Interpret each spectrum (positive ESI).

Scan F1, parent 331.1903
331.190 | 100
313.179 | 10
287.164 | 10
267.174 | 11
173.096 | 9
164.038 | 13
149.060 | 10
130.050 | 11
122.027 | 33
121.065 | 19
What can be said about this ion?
Neutral losses: H2O to 313.179, CH2O2 + H2O to 267.174. Ion C20H27O4+, likely [M+H]+ of C20H26O4; structure open. (p = 0.90). tR 4.4 min.
Possible structures for C20H26O4 [M+H]+ (probability): 17% CC12CCC(=O)C=C1CCC1C2C(=O)CC2(C)C(C(=O)O)CCC12 (in silico); 4% CC12C=CC(=O)CC1=CCC1C2CCC2(C)C1CCC2(O)C(=O)O; 79% none of these

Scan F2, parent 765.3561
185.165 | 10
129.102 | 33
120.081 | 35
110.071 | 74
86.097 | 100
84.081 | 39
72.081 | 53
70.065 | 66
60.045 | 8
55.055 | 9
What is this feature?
Fragments with one fitting formula: 110.071 C5H8N3+, 86.097 C5H12N+, 84.081 C5H10N+, 72.081 C4H10N+, 70.065 C4H8N+. tR 4.4 min.

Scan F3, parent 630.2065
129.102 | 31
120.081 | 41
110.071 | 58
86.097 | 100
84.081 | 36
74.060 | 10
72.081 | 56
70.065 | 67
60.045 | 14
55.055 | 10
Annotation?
Fragments with one fitting formula: 120.081 C8H10N+, 110.071 C5H8N3+, 86.097 C5H12N+, 72.081 C4H10N+, 70.065 C4H8N+. tR 4.4 min.
